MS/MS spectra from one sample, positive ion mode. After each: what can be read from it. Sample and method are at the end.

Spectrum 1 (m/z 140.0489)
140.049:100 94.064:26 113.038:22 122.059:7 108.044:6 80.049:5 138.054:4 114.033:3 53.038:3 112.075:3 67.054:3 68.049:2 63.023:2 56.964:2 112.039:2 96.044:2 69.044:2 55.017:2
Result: Mass differences fit HCN to 113.038. Composition C10H6N+; not identified further. This ion alone may not settle the call. RT 400 s.

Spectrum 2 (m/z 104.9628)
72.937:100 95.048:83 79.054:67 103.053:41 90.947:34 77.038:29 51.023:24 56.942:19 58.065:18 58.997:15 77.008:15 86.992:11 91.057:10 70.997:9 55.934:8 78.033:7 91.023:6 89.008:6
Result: Mass differences fit CH4O to 72.937. RT 405 s.

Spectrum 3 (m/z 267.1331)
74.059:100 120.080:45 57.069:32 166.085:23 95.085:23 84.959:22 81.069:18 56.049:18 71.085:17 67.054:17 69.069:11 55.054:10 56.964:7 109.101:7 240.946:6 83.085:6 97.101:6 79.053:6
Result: Likely H-Thr-Phe-OH, CC(O)C(N)C(=O)NC(Cc1ccccc1)C(=O)O or a close isomer (C13H18N2O4, [M+H]+). Class: Carboxylic acids and derivatives. Estimated probability 0.87. RT 406 s.
Ranked candidates for C13H18N2O4 [M+H]+: H-Thr-Phe-OH, CC(O)C(N)C(=O)NC(Cc1ccccc1)C(=O)O 0.87 | none of these 0.13

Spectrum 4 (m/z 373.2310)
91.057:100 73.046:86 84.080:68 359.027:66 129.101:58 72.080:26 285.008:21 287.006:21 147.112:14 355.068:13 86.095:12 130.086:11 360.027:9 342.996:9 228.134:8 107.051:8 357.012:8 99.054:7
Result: Reads as metal adduct ion. Estimated probability 0.86. RT 420 s.

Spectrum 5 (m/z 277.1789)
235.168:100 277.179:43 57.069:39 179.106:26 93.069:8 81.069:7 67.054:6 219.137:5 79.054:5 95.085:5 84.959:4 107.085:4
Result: Mass differences fit C2H2O to 235.168. C17H25O3+; most likely C17H24O3 as [M+H]+. No structure assigned. Estimated probability 0.79. RT 421 s.
Ranked candidates for C17H24O3 [M+H]+: (2,6-ditert-butyl-4-formylphenyl) acetate, CC(=O)Oc1c(C(C)(C)C)cc(C=O)cc1C(C)(C)C 0.28 | (2,4-ditert-butyl-6-formylphenyl) acetate, CC(=O)Oc1c(C=O)cc(C(C)(C)C)cc1C(C)(C)C 0.05 | (3,6-ditert-butyl-2-formylphenyl) acetate, CC(=O)Oc1c(C(C)(C)C)ccc(C(C)(C)C)c1C=O 0.03 | CC(=O)OC=C1C=C(C(C)(C)C)C(=O)C(C(C)(C)C)=C1 0.03 | none of these 0.61

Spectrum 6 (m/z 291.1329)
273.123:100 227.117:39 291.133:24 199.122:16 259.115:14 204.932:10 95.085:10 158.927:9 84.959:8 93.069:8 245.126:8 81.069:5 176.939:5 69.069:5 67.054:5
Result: Mass differences fit H2O to 273.123, CH2O2 + H2O to 227.117. C15H19N2O4+; most likely C15H18N2O4 as [M+H]+. No structure assigned. RT 423 s.

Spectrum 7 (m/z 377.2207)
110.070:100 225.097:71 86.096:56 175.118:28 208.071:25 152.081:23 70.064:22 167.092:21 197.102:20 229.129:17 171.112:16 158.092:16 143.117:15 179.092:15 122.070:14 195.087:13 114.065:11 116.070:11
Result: Low-mass fragments fit 152.081 C7H10N3O+, 110.070 C5H8N3+, 86.096 C5H12N+. Commonly read as 110.070 (histidine immonium), 86.096 (leucine or isoleucine immonium), though other structures fit. Tentative formulas, best first: C16H33N4O4S+ (score 0.28, explains 83%). RT 425 s.

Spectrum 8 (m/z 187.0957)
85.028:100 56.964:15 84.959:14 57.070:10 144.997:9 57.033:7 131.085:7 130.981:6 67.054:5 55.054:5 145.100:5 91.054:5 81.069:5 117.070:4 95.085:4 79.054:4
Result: C9H15O4+; most likely C9H14O4 as [M+H]+. No structure assigned. Estimated probability 0.82. RT 426 s.

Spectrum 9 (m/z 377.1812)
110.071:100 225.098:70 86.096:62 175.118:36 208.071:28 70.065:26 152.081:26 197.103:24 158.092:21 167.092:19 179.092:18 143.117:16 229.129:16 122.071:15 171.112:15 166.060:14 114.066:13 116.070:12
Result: Low-mass fragments fit 110.071 C5H8N3+, 86.096 C5H12N+, 70.065 C4H8N+. Commonly read as 110.071 (histidine immonium), 86.096 (leucine or isoleucine immonium), 70.065 (proline immonium), though other structures fit. RT 429 s.

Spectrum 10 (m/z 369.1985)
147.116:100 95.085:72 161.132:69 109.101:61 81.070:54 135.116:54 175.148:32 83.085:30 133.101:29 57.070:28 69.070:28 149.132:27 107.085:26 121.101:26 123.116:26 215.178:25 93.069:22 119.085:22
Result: Low-mass fragments fit 161.132 C12H17+, 147.116 C11H15+, 95.085 C7H11+. Tentative formulas, best first: C22H29N2OS+ (score 0.80, explains 100%). Top candidate: [M+H]+ of C22H28N2OS. RT 429 s.

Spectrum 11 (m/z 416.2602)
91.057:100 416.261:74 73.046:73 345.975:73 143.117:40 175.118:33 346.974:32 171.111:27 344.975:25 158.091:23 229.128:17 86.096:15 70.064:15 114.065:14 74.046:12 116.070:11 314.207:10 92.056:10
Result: Low-mass fragments fit 171.111 C8H15N2O2+, 158.091 C6H12N3O2+, 143.117 C7H15N2O+. RT 430 s.

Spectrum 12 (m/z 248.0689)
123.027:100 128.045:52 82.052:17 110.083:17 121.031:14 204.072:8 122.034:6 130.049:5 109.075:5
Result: Likely tinidazole, CCS(=O)(=O)CCn1c([N+](=O)[O-])cnc1C (C8H13N3O4S, [M+H]+). Estimated probability 0.72. RT 430 s.
Ranked candidates for C8H13N3O4S [M+H]+: tinidazole, CCS(=O)(=O)CCn1c([N+](=O)[O-])cnc1C 0.72 | none of these 0.28

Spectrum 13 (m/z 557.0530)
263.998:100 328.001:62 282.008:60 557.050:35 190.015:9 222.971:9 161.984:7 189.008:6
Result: Tentative formulas, best first: C23H23Cl2N2O8S+ (score 0.14, explains 88%). RT 431 s.

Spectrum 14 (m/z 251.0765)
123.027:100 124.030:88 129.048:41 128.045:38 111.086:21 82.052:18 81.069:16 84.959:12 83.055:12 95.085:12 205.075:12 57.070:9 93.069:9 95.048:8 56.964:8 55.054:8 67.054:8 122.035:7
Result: Low-mass fragments fit 95.085 C7H11+, 81.069 C6H9+, 57.070 C4H9+. RT 433 s.

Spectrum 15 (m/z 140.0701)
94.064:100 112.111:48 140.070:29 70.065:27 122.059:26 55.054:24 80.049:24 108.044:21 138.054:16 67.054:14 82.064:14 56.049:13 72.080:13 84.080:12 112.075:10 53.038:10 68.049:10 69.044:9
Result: Mass differences fit H2O to 122.059, CH4O to 108.044, CH2O2 to 94.064, C2H4O2 to 80.049. C7H10NO2+; most likely C7H9NO2 as [M+H]+. No structure assigned. Estimated probability 0.76. RT 433 s.
Ranked candidates: deferiprone, Cc1c(O)c(=O)ccn1C as [M+H]+ 0.06 | 1,4-dimethylpyridin-1-ium-2,3-diol, Cc1cc[n+](C)c(O)c1O as [M+H]+ 0.05 | none of these 0.89

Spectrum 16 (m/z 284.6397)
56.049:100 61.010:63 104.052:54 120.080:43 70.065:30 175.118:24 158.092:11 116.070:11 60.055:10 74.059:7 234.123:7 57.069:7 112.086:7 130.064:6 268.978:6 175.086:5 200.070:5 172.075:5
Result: Low-mass fragments fit 74.059 C3H8NO+, 70.065 C4H8N+, 56.049 C3H6N+. Commonly read as 70.065 (proline immonium), though other structures fit. RT 435 s.

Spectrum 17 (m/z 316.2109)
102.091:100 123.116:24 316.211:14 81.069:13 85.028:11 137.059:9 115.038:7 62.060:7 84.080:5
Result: C16H30NO5+; most likely C16H29NO5 as [M+H]+. No structure assigned. Estimated probability 0.83. RT 436 s.
Ranked candidates for C16H29NO5 [M+H]+: CC1(C)CC(OC(=O)CCCC(=O)O)CC(C)(C)N1CCO (in silico) 0.05 | COC(=O)CCC(=O)OCCN1C(C)(C)CC(O)CC1(C)C 0.03 | COC(=O)CCC(=O)OC1CC(C)(C)N(CCO)C(C)(C)C1 (in silico) 0.03 | none of these 0.89

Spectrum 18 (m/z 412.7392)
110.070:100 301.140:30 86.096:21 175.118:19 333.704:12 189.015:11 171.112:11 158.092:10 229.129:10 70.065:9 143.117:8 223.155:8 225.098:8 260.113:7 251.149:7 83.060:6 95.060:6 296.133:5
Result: Low-mass fragments fit 171.112 C8H15N2O2+, 110.070 C5H8N3+, 86.096 C5H12N+. Commonly read as 110.070 (histidine immonium), 86.096 (leucine or isoleucine immonium), though other structures fit. RT 438 s.

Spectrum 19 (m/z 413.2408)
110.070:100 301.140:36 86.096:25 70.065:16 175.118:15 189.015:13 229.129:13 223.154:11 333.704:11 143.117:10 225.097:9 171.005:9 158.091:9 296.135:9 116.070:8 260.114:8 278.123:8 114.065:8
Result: Low-mass fragments fit 110.070 C5H8N3+, 86.096 C5H12N+, 70.065 C4H8N+. Commonly read as 110.070 (histidine immonium), 86.096 (leucine or isoleucine immonium), 70.065 (proline immonium), though other structures fit. RT 439 s.

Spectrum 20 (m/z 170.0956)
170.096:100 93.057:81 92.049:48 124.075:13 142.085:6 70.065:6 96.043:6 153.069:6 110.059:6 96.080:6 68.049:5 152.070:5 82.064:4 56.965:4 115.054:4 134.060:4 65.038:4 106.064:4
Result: Mass differences fit C6H6 to 92.049. Composition C12H12N+; not identified further. This scan alone may not settle the call. Estimated probability 0.97. RT 446 s.

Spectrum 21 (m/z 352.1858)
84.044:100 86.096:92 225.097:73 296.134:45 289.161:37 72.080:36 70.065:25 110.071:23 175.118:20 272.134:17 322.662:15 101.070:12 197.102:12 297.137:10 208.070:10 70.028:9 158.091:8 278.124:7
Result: Low-mass fragments fit 86.096 C5H12N+, 84.044 C4H6NO+, 72.080 C4H10N+. Commonly read as 86.096 (leucine or isoleucine immonium), 84.044 (glutamate or glutamine fragment), though other structures fit. RT 448 s.

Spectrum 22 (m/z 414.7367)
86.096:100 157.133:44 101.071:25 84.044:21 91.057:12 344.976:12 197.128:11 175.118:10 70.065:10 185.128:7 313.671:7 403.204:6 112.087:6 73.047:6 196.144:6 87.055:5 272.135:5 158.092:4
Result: Low-mass fragments fit 101.071 C4H9N2O+, 86.096 C5H12N+, 84.044 C4H6NO+. Commonly read as 84.044 (glutamate or glutamine fragment), though other structures fit. RT 450 s.

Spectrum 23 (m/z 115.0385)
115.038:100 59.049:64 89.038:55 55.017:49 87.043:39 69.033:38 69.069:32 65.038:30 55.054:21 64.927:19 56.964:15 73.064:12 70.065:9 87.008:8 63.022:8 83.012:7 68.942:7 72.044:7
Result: Mass differences fit CO to 87.043, C2H4 to 87.008, CH2O2 to 69.033, C2H4O2 to 55.017. Low-mass fragments fit 87.043 C4H7O2+, 59.049 C3H7O+, 55.017 C3H3O+. RT 452 s.

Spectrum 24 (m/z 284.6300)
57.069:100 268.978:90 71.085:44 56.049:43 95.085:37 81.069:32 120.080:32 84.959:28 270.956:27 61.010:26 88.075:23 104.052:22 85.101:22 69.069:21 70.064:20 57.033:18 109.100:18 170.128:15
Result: Low-mass fragments fit 71.085 C5H11+, 57.069 C4H9+, 56.049 C3H6N+. RT 461 s.

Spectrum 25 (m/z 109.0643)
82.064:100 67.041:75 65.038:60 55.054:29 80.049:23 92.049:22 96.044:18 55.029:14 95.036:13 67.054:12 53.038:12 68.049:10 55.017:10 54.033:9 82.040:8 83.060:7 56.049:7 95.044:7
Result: Mass differences fit C2H2O to 67.054. C7H9O+; most likely C7H8O as [M+H]+. No structure assigned. Much of the strong signal is not assigned to this ion. RT 467 s.

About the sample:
Source: Homo sapiens
Mass spectrometer: Orbitrap Fusion Lumos
Method: C18 HSS T3, positive mode
Group: suite 3 material C
Extract: cold ethanol protein precipitation
Material: plasma (NIST RM 8231 suite)
Dataset: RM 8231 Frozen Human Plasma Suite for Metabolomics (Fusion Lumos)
